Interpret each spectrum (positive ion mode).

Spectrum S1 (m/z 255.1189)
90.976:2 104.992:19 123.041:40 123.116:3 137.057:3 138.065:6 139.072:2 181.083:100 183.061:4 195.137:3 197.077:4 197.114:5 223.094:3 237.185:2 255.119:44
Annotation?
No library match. Formula: undetermined. Retention time: 232 s.

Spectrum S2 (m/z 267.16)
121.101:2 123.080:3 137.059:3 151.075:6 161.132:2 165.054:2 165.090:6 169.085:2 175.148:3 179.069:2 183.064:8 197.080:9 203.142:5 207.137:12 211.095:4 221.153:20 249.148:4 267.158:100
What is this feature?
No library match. Formula: undetermined. Low-mass fragments fit 169.085 C9H13O3+, 161.132 C12H17+, 123.080 C8H11O+, 121.101 C9H13+. Retention time: 173 s.

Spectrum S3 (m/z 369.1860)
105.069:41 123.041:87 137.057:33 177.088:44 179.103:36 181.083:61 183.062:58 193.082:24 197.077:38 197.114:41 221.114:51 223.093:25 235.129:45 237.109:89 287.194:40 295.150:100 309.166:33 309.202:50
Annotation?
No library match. Formula: undetermined. Low-mass fragments fit 105.069 C8H9+. Retention time: 229 s.

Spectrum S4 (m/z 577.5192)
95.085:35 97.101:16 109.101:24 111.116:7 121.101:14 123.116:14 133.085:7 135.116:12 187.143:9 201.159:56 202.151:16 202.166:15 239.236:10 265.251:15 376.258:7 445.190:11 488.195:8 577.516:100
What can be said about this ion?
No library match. Formula: undetermined. Low-mass fragments fit 135.116 C10H15+, 133.085 C6H13O3+, 123.116 C9H15+, 121.101 C9H13+, 111.116 C8H15+, 109.101 C8H13+, 97.101 C7H13+, 95.085 C7H11+. Retention time: 217 s.

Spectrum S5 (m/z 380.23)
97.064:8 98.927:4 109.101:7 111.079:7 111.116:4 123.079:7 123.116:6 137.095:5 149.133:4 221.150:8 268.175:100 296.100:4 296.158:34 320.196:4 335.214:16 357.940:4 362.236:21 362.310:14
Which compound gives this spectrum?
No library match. Formula: undetermined. Low-mass fragments fit 123.116 C9H15+, 109.101 C8H13+, 97.064 C6H9O+. Retention time: 203 s.

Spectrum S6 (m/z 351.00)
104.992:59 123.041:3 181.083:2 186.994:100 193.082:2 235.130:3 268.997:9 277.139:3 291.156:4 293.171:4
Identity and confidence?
Probably not a sample metabolite as such: salt cluster ion, C8H12O8Na5+. Retention time: 231 s.

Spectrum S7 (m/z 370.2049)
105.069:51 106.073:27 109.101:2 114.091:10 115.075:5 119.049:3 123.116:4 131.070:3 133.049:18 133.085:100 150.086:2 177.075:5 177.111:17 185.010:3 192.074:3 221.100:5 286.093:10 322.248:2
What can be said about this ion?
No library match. Formula: undetermined. Low-mass fragments fit 133.085 C6H13O3+, 115.075 C6H11O2+, 114.091 C6H12NO+, 105.069 C8H9+. Possible markers: 133.085 (polyethylene glycol unit). Retention time: 211 s.

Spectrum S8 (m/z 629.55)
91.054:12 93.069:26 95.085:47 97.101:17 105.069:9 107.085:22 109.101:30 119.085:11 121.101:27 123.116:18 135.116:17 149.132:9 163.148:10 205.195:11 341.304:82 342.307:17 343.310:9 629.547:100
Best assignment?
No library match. Formula: undetermined. Low-mass fragments fit 163.148 C12H19+, 149.132 C11H17+, 135.116 C10H15+, 123.116 C9H15+, 121.101 C9H13+, 119.085 C9H11+, 109.101 C8H13+, 107.085 C8H11+, 105.069 C8H9+, 97.101 C7H13+, 95.085 C7H11+, 93.069 C7H9+, 91.054 C7H7+. Retention time: 213 s.

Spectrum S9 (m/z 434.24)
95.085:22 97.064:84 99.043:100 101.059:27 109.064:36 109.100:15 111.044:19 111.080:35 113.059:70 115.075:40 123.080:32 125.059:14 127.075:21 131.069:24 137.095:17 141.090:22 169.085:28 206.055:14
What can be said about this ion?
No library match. Formula: undetermined. Low-mass fragments fit 141.090 C8H13O2+, 137.095 C9H13O+, 131.069 C6H11O3+, 127.075 C7H11O2+, 125.059 C7H9O2+, 123.080 C8H11O+, 115.075 C6H11O2+, 113.059 C6H9O2+, 111.080 C7H11O+, 111.044 C6H7O2+, 109.100 C8H13+, 109.064 C7H9O+, 99.043 C5H7O2+, 97.064 C6H9O+, 95.085 C7H11+. Retention time: 185 s.

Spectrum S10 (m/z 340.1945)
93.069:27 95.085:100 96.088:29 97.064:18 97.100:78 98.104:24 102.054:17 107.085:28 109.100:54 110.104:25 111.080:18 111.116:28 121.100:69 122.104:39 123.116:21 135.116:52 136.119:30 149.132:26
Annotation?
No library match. Formula: undetermined. Low-mass fragments fit 149.132 C11H17+, 135.116 C10H15+, 123.116 C9H15+, 121.100 C9H13+, 111.116 C8H15+, 109.100 C8H13+, 107.085 C8H11+, 102.054 C4H8NO2+, 97.100 C7H13+, 95.085 C7H11+, 93.069 C7H9+. Retention time: 195 s.

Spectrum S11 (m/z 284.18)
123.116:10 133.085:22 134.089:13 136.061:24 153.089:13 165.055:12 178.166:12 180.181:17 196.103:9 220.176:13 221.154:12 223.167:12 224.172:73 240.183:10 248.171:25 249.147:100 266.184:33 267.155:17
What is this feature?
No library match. Formula: undetermined. Low-mass fragments fit 133.085 C6H13O3+, 123.116 C9H15+. Possible markers: 133.085 (polyethylene glycol unit). Retention time: 179 s.

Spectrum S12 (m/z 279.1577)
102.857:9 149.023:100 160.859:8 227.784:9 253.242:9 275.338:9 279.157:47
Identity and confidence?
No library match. Formula: undetermined. Retention time: 141 s.

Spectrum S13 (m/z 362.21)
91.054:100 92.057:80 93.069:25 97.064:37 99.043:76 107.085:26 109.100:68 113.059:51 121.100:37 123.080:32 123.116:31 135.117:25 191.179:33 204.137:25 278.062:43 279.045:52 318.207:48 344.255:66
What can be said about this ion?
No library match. Formula: undetermined. Low-mass fragments fit 135.117 C10H15+, 123.116 C9H15+, 123.080 C8H11O+, 121.100 C9H13+, 113.059 C6H9O2+, 109.100 C8H13+, 107.085 C8H11+, 99.043 C5H7O2+, 93.069 C7H9+, 91.054 C7H7+. Possible markers: 91.054 (benzyl or tropylium). Retention time: 200 s.

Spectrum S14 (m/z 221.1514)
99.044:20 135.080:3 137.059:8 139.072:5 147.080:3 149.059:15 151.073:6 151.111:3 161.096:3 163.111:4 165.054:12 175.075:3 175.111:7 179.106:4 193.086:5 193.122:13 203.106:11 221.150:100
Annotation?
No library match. Formula: undetermined. Low-mass fragments fit 163.111 C11H15O+, 151.111 C10H15O+, 137.059 C8H9O2+, 135.080 C9H11O+, 99.044 C5H7O2+. Retention time: 217 s.

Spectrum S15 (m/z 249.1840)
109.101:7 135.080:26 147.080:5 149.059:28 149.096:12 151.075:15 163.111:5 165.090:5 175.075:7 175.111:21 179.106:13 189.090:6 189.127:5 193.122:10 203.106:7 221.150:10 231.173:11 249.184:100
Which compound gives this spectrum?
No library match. Formula: undetermined. Low-mass fragments fit 163.111 C11H15O+, 149.096 C10H13O+, 135.080 C9H11O+, 109.101 C8H13+. Retention time: 220 s.

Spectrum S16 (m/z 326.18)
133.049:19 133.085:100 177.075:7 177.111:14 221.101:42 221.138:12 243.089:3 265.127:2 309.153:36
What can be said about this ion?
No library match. Formula: undetermined. Low-mass fragments fit 133.085 C6H13O3+, 133.049 C5H9O4+. Possible markers: 133.085 (polyethylene glycol unit). Retention time: 212 s.

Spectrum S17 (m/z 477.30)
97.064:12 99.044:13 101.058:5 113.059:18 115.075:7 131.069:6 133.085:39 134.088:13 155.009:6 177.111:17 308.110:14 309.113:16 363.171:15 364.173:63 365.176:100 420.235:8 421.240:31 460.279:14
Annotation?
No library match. Formula: undetermined. Low-mass fragments fit 133.085 C6H13O3+, 115.075 C6H11O2+, 113.059 C6H9O2+, 99.044 C5H7O2+, 97.064 C6H9O+. Possible markers: 133.085 (polyethylene glycol unit). Retention time: 186 s.

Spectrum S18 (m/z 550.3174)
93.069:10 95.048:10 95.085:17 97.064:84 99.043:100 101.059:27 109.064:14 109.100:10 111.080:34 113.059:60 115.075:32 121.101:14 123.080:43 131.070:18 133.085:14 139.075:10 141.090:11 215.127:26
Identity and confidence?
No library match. Formula: undetermined. Low-mass fragments fit 141.090 C8H13O2+, 131.070 C6H11O3+, 123.080 C8H11O+, 121.101 C9H13+, 115.075 C6H11O2+, 113.059 C6H9O2+, 111.080 C7H11O+, 109.100 C8H13+, 109.064 C7H9O+, 101.059 C5H9O2+, 99.043 C5H7O2+, 97.064 C6H9O+, 95.085 C7H11+, 93.069 C7H9+. Retention time: 190 s.

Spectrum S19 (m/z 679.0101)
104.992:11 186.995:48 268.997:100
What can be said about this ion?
Likely inorganic or metal-containing ion. This scan alone may not settle the call. Retention time: 231 s.

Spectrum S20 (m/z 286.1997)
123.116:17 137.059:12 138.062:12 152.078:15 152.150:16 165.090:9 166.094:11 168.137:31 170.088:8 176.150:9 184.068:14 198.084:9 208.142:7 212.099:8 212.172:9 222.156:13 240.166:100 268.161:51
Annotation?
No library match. Formula: undetermined. Low-mass fragments fit 168.137 C10H18NO+, 123.116 C9H15+. Retention time: 168 s.

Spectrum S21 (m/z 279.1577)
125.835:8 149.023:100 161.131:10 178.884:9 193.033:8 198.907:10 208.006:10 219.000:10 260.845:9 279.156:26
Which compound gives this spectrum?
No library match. Formula: undetermined. Low-mass fragments fit 161.131 C12H17+. Retention time: 13 s.

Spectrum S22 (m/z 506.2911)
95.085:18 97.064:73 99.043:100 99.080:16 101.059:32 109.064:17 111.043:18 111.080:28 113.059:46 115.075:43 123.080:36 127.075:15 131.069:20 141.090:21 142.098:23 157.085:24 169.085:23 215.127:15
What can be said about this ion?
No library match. Formula: undetermined. Low-mass fragments fit 157.085 C8H13O3+, 141.090 C8H13O2+, 127.075 C7H11O2+, 123.080 C8H11O+, 115.075 C6H11O2+, 113.059 C6H9O2+, 111.080 C7H11O+, 111.043 C6H7O2+, 109.064 C7H9O+, 101.059 C5H9O2+, 99.080 C6H11O+, 99.043 C5H7O2+, 95.085 C7H11+. Retention time: 190 s.

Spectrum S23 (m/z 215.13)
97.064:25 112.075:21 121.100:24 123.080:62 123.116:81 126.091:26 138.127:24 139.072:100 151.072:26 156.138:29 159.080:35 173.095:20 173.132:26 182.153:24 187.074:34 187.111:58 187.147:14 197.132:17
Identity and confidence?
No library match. Formula: undetermined. Low-mass fragments fit 173.132 C13H17+, 138.127 C9H16N+, 123.116 C9H15+, 121.100 C9H13+. Retention time: 202 s.

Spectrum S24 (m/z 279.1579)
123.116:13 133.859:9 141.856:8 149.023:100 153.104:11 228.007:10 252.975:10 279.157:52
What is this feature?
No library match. Formula: undetermined. Low-mass fragments fit 123.116 C9H15+. Retention time: 78 s.

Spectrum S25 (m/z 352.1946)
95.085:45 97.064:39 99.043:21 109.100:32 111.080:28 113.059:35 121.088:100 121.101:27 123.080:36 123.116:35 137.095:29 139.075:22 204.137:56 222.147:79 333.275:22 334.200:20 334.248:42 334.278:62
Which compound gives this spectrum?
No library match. Formula: undetermined. Low-mass fragments fit 139.075 C8H11O2+, 137.095 C9H13O+, 123.116 C9H15+, 123.080 C8H11O+, 121.101 C9H13+, 113.059 C6H9O2+, 111.080 C7H11O+, 109.100 C8H13+, 97.064 C6H9O+, 95.085 C7H11+. Retention time: 195 s.

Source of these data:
Source: Homo sapiens
Instrument: LTQ Orbitrap Velos
Study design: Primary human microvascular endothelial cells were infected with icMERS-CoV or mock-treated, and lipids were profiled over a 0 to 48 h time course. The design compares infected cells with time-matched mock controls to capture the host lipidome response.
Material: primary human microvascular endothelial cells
Treatment: mock infection
Extract: MPLEx chloroform phase (lipids)
Method: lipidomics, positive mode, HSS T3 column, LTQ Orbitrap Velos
Time: 0 h
Data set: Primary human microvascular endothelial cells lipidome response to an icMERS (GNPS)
